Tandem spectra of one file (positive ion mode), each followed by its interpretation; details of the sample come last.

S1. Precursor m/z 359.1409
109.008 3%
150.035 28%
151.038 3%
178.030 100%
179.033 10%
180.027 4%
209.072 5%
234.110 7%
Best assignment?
Tentatively CNCCN1C(=O)C(O)C(c2ccc(OC)cc2)Sc2ccccc21 or a related isomer (C19H22N2O3S, [M+H]+). It comes off at 3.8 min.
Possible structures for C19H22N2O3S [M+H]+ (probability): CNCCN1C(=O)C(O)C(c2ccc(OC)cc2)Sc2ccccc21, p=31% | Deacetyl-O-demethyldiltiazem, CN(C)CCN1C(=O)C(O)C(c2ccc(O)cc2)Sc2ccccc21, p=24% | other, p=45%

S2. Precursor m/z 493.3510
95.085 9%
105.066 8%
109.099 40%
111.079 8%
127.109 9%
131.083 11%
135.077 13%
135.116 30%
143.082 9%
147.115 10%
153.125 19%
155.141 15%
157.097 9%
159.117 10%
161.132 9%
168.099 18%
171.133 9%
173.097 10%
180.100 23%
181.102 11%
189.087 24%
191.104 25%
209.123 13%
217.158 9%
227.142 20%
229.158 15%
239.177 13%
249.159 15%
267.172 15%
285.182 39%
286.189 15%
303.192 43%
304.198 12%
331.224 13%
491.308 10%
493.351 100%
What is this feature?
By mass alone: 135.116 C10H15+, 95.085 C7H11+. It comes off at 4.4 min.

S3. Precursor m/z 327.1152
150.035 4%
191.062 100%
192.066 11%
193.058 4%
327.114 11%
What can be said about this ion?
Tentative composition C18H19N2O2S+. It comes off at 3.6 min.

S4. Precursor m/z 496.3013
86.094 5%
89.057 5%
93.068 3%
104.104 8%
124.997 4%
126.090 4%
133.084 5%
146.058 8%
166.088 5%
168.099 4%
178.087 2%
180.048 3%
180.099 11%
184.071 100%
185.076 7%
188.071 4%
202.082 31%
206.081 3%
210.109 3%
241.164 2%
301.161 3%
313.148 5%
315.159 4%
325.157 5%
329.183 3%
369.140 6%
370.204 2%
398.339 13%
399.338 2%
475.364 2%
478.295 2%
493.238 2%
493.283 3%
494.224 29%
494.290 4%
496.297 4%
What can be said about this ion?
Peaks explained: 184.071 C5H15NO4P+, 180.099 C10H14NO2+. Tentatively the lipid PC 15:0 (C23H46NO8P, [M+H]+). It comes off at 4.1 min.

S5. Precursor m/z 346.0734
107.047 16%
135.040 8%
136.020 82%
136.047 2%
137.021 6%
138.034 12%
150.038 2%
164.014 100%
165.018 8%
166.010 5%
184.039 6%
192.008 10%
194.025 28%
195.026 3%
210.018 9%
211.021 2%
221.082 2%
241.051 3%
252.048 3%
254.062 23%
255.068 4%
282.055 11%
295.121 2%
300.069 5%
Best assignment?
Mass differences fit CH2O2 + H2O to 282.055. Assigned ions: 254.062 C15H12NOS+, 194.025 C9H8NO2S+, 164.014 C8H6NOS+, 136.020 C7H6NS+. Tentatively O=C(O)CN1C(=O)C(O)C(c2ccc(O)cc2)Sc2ccccc21 (C17H15NO5S, [M+H]+). Likely class: Benzothiazepines. It comes off at 4.1 min.
Possible structures for C17H15NO5S [M+H]+ (probability): O=C(O)CN1C(=O)C(O)C(c2ccc(O)cc2)Sc2ccccc21, p=65% | other, p=35%

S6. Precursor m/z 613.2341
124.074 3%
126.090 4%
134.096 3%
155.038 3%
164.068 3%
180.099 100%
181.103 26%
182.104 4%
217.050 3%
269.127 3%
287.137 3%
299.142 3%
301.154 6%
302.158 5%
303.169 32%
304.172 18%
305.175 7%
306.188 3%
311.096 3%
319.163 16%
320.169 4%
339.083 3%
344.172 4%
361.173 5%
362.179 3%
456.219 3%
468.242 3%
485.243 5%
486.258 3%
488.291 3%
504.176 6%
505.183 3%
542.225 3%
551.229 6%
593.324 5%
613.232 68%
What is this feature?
Ion C33H35FN2NaO7+, likely [M+Na]+ of C33H35FN2O7; structure open. Another ion of the same compound would help confirm this. It comes off at 4.4 min.

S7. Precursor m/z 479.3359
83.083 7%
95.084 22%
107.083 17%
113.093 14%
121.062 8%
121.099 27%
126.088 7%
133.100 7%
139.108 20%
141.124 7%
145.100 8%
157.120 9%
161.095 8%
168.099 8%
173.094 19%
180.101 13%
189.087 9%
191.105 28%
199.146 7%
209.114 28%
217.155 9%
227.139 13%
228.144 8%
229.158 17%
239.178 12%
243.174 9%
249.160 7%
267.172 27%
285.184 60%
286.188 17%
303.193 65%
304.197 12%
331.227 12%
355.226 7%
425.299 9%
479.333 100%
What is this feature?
Mass differences fit 3 H2O to 425.299. Tentative composition C28H47O6+. It comes off at 3.9 min.
Possible structures for C28H46O6 [M+H]+ (probability): CC(C)(O)CCCC(O)C(C)(O)C1CCC2C3=CC(=O)C4CC(O)C(O)CC4(C)C3CCC21C (in silico), p=13% | other, p=87%

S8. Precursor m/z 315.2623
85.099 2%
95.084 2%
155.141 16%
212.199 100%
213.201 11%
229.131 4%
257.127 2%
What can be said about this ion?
Tentatively 2-[3-(decanoylamino)propyl-dimethylazaniumyl]acetate, CCCCCCCCCC(=O)NCCC[N+](C)(C)CC(=O)[O-] (C17H34N2O3, [M+H]+). It comes off at 4.5 min.
Possible structures for C17H34N2O3 [M+H]+ (probability): 2-[3-(decanoylamino)propyl-dimethylazaniumyl]acetate, CCCCCCCCCC(=O)NCCC[N+](C)(C)CC(=O)[O-], p=53% | other, p=47%

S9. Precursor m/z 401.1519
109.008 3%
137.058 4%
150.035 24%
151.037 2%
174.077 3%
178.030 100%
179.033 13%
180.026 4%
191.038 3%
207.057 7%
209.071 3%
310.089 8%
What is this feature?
[M+H]+ of C21H24N2O4S, probably N-Desmethyl Diltiazem, CNCCN1C(=O)C(OC(C)=O)C(c2ccc(OC)cc2)Sc2ccccc21. It comes off at 4.2 min.
Possible structures for C21H24N2O4S [M+H]+ (probability): N-Desmethyl Diltiazem, CNCCN1C(=O)C(OC(C)=O)C(c2ccc(OC)cc2)Sc2ccccc21, p=75% | other, p=25%

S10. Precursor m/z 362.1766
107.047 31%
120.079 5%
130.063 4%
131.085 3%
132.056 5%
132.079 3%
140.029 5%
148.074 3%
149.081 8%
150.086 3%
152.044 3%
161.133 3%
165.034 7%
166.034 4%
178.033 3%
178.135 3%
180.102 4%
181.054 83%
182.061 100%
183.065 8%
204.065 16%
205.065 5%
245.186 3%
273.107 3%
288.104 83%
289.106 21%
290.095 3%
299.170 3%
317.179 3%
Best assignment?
Peaks explained: 288.104 C16H18NO2S+, 182.061 C9H12NOS+, 165.034 C9H9OS+, 120.079 C8H10N+, 107.047 C7H7O+. Ion C20H28NO3S+, likely [M+H]+ of C20H27NO3S; structure open. It comes off at 3.7 min.

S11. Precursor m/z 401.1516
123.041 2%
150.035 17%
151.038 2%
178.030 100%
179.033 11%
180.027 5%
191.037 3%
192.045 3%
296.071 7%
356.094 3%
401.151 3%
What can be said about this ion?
Tentatively CC(=O)OC1C(=O)N(CCN(C)C)c2ccccc2SC1c1ccc(O)cc1 (C21H24N2O4S, [M+H]+). Likely class: Benzothiazepines. It comes off at 3.7 min.
Possible structures for C21H24N2O4S [M+H]+ (probability): CC(=O)OC1C(=O)N(CCN(C)C)c2ccccc2SC1c1ccc(O)cc1, p=56% | N-Desmethyl Diltiazem, CNCCN1C(=O)C(OC(C)=O)C(c2ccc(OC)cc2)Sc2ccccc21, p=13% | other, p=31%

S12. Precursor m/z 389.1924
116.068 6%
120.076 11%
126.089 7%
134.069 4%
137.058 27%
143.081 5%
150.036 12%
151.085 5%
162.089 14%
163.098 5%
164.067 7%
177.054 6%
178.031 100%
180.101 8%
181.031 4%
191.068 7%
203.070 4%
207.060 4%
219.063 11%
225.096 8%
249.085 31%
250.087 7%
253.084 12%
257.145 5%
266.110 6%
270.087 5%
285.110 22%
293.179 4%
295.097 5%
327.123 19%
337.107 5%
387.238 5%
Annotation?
Ion formula C20H30NaO6+; adduct and structure open. Another ion of the same compound would help confirm this. Some main peaks are unassigned, so the spectrum may be mixed. It comes off at 3.7 min.

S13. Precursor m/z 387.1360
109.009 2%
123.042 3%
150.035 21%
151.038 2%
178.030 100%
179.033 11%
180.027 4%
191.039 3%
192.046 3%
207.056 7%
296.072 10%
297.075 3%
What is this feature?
Mass differences fit C3H9NO2 to 296.072. [M+H]+ of C20H22N2O4S, probably CNCCN1C(=O)C(OC(C)=O)C(c2ccc(O)cc2)Sc2ccccc21. Likely class: Benzothiazepines. It comes off at 3.6 min.
Possible structures for C20H22N2O4S [M+H]+ (probability): CNCCN1C(=O)C(OC(C)=O)C(c2ccc(O)cc2)Sc2ccccc21, p=75% | other, p=25%

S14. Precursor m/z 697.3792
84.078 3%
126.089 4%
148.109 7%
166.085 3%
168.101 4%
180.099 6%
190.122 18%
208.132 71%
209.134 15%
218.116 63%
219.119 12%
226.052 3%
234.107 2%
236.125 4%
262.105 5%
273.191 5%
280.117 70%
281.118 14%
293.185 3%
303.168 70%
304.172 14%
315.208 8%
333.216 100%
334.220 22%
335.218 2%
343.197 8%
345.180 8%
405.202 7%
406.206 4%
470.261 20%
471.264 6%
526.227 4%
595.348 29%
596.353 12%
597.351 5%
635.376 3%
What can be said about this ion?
Unassigned. It comes off at 4.5 min.

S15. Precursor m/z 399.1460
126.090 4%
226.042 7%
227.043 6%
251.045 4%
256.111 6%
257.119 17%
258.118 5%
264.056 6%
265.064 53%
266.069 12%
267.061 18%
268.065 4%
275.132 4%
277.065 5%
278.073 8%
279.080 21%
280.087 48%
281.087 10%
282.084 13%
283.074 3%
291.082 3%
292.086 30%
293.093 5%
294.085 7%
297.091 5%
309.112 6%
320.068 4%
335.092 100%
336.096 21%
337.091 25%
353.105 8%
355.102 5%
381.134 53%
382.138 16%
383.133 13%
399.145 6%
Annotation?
Mass differences fit H2O to 381.134. Tentatively CCOC(=O)N1CCC(=C2c3ccc(Cl)cc3C(O)Cc3cccnc32)CC1 or a related isomer (C22H23ClN2O3, [M+H]+). Likely class: Benzazepines. It comes off at 4.3 min.
Possible structures for C22H23ClN2O3 [M+H]+ (probability): CCOC(=O)N1CCC(=C2c3ccc(Cl)cc3C(O)Cc3cccnc32)CC1, p=21% | CCOC(=O)N1CCC(=C2c3ccc(Cl)cc3CC(O)c3cccnc32)CC1, p=8% | other, p=71%

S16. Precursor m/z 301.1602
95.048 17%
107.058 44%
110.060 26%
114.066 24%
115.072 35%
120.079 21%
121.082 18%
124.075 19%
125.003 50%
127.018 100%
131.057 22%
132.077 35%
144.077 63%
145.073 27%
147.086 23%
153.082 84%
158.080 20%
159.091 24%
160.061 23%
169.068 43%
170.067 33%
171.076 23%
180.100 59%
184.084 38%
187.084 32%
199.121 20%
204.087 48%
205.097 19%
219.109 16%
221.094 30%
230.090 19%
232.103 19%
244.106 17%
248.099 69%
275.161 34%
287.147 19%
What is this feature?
By mass alone: 110.060 C6H8NO+. It comes off at 3.3 min.

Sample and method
Sample origin: Homo sapiens
MS platform: maXis
Study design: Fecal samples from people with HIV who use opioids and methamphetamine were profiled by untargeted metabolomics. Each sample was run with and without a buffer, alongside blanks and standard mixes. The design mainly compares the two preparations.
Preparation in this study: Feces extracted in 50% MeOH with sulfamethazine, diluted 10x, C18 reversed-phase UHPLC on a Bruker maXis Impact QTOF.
Method: C18 RP-UHPLC, Bruker maXis Impact
Treatment: no buffer
Clinical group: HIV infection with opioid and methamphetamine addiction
Extract: 50% methanol
Material: feces
Project: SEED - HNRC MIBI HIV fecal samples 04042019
